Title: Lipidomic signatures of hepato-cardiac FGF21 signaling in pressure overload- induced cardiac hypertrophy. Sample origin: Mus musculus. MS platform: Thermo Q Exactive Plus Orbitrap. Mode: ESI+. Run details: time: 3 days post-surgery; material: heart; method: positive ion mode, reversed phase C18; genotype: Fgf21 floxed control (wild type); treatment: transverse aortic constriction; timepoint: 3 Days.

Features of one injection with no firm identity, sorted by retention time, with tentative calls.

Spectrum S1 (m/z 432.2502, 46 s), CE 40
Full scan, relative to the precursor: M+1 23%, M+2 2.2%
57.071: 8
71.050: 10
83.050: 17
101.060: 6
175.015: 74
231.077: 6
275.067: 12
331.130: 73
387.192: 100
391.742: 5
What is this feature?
Probably CAR 16:3, C23H39NO4, as [M+K]+. Another ion of the same compound would help confirm this.
Peak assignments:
  m/z 57.071 C4H9+
  m/z 71.050 C4H7O+
  m/z 83.050 C5H7O+
  m/z 101.060 C5H9O2+
  m/z 175.015 C8H8KO2+
  m/z 275.067 C13H16KO4+
  m/z 331.130 C17H24KO4+
  m/z 387.192 C21H32KO4+ (C2H7N lost)

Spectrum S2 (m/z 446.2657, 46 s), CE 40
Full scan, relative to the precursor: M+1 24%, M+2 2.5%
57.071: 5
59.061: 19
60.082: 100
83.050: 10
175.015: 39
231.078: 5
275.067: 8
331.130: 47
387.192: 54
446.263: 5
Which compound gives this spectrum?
Candidate ion formulas, none certain: C24H36N3O5+ (96% of fragment height). Fragments with one fitting formula: 83.050 C5H7O+, 60.082 C3H10N+, 59.061 C2H7N2+.

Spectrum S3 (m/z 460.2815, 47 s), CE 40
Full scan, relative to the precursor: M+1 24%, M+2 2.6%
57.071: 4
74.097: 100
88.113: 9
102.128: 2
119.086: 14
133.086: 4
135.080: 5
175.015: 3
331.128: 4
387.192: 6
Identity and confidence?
A weak lead: CAR 18:3, C25H43NO4, [M+K]+. Another ion of the same compound would help confirm this.
Peak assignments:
  m/z 74.097 C4H12N+
  m/z 88.113 C5H14N+
  m/z 119.086 C9H11+
  m/z 135.080 C9H11O+
  m/z 387.192 C21H32KO4+ (C4H11N lost)

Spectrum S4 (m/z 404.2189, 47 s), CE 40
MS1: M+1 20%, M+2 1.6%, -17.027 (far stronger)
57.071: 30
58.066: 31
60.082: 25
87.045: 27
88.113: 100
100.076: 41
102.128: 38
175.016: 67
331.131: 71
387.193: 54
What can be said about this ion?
Best ion formula, uncertain: C21H30N3O5+. Another ion of the same compound would help confirm this.
Peak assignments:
  m/z 57.071 C4H9+
  m/z 58.066 C3H8N+
  m/z 60.082 C3H10N+
  m/z 87.045 C4H7O2+
  m/z 88.113 C5H14N+
  m/z 100.076 C5H10NO+
  m/z 102.128 C6H16N+
  m/z 331.131 C17H19N2O5+ (C4H11N lost)
  m/z 387.193 C21H27N2O5+ (NH3 lost)

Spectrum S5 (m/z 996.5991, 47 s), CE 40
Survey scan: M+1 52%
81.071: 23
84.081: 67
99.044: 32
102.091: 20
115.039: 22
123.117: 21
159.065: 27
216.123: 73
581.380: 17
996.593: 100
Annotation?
Fragments with one fitting formula: 123.117 C9H15+, 115.039 C5H7O3+, 84.081 C5H10N+, 81.071 C6H9+. Often a marker: 84.081 (lysine or pipecolate immonium); isomers are possible.

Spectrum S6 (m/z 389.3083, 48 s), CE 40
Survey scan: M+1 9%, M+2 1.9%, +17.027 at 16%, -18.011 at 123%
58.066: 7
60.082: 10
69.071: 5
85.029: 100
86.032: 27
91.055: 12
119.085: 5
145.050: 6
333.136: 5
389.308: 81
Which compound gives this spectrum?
A weak lead: CAR 14:0;O, C21H41NO5, [M+H]+. What was isolated is the M+1 isotope of that ion.

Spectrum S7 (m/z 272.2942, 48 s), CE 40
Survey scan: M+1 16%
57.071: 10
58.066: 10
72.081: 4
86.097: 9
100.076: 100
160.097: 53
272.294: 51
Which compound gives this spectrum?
Best ion formula, uncertain: C17H38NO+.

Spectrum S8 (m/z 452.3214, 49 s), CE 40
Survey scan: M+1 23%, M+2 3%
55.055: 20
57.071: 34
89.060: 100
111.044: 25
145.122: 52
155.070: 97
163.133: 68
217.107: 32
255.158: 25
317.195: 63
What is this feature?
Tentatively Bis[2-(2-butoxyethoxy)ethyl] hexandioate, CCCCOCCOCCOC(=O)CCCCC(=O)OCCOCCOCCCC (C22H42O8, [M+NH4]+).
Structure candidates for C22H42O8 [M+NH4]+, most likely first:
  Bis[2-(2-butoxyethoxy)ethyl] hexandioate, CCCCOCCOCCOC(=O)CCCCC(=O)OCCOCCOCCCC 70%
  not listed 30%
Peak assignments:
  m/z 55.055 C4H7+
  m/z 57.071 C4H9+
  m/z 89.060 C4H9O2+
  m/z 111.044 C6H7O2+
  m/z 145.122 C8H17O2+
  m/z 155.070 C8H11O3+
  m/z 163.133 C8H19O3+
  m/z 217.107 C10H17O5+

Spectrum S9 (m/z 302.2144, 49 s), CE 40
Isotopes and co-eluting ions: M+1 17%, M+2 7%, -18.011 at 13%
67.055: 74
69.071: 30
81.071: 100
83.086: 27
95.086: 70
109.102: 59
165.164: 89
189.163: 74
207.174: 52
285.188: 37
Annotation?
Best ion formula, uncertain: C16H32NO2S+.
Peak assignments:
  m/z 67.055 C5H7+
  m/z 69.071 C5H9+
  m/z 81.071 C6H9+
  m/z 83.086 C6H11+
  m/z 95.086 C7H11+
  m/z 109.102 C8H13+
  m/z 165.164 C12H21+
  m/z 189.163 C14H21+
  m/z 207.174 C14H23O+ (C2H9NOS lost)
  m/z 285.188 C16H29O2S+ (NH3 lost)

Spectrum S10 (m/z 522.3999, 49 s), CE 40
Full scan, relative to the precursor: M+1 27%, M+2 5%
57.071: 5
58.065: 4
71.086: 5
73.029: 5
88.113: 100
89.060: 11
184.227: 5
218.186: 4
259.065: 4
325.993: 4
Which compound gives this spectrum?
Candidate ion formulas, none certain: C27H56NO8+ (72% of fragment height). If C27H56NO8+: assigned ions: 73.029 C3H5O2+, 71.086 C5H11+, 57.071 C4H9+.

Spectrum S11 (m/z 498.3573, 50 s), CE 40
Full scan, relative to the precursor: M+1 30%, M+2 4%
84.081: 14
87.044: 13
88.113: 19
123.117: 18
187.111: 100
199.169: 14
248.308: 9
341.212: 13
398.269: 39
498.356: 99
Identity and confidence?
Candidate ion formulas, none certain: C31H48NO4+ (74% of fragment height). If C31H48NO4+: fragments: 398.269 C25H36NO3+, 341.212 C22H29O3+, 199.169 C12H23O2+, 187.111 C13H15O+, 123.117 C9H15+, 88.113 C5H14N+, 87.044 C4H7O2+, 84.081 C5H10N+.

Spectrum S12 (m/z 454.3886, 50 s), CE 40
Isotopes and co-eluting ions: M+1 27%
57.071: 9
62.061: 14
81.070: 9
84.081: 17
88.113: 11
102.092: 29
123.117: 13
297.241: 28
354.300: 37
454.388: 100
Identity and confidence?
Fragments with one fitting formula: 123.117 C9H15+, 88.113 C5H14N+, 84.081 C5H10N+, 81.070 C6H9+, 62.061 C2H8NO+, 57.071 C4H9+. Often a marker: 84.081 (lysine or pipecolate immonium); isomers are possible.

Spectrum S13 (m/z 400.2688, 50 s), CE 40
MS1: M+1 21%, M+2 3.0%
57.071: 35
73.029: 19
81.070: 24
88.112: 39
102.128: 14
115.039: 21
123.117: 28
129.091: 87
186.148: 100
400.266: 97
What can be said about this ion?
Candidate ion formulas, none certain: C21H38NO6+ (85% of fragment height). If C21H38NO6+: assigned ions: 186.148 C10H20NO2+, 129.091 C7H13O2+, 123.117 C9H15+, 115.039 C5H7O3+, 102.128 C6H16N+, 88.112 C5H14N+, 81.070 C6H9+, 73.029 C3H5O2+, 57.071 C4H9+.

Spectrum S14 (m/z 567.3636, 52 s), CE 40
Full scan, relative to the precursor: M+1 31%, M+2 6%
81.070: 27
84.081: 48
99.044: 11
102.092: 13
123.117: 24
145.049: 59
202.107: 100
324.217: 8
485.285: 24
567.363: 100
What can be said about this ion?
C30H51N2O8+; most likely C30H50N2O8 as [M+H]+. No structure assigned.
Peak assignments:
  m/z 81.070 C6H9+
  m/z 84.081 C5H10N+
  m/z 99.044 C5H7O2+
  m/z 102.092 C5H12NO+
  m/z 123.117 C9H15+
  m/z 145.049 C6H9O4+
  m/z 202.107 C9H16NO4+
  m/z 324.217 C18H30NO4+
  m/z 485.285 C24H41N2O8+ (C6H10 lost)
  m/z 567.363 C30H51N2O8+ precursor

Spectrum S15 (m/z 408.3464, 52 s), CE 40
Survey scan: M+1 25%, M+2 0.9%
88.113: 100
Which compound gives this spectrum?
Best ion formula, uncertain: C25H46NO3+. A better scan would help confirm this.
Peak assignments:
  m/z 88.113 C5H14N+
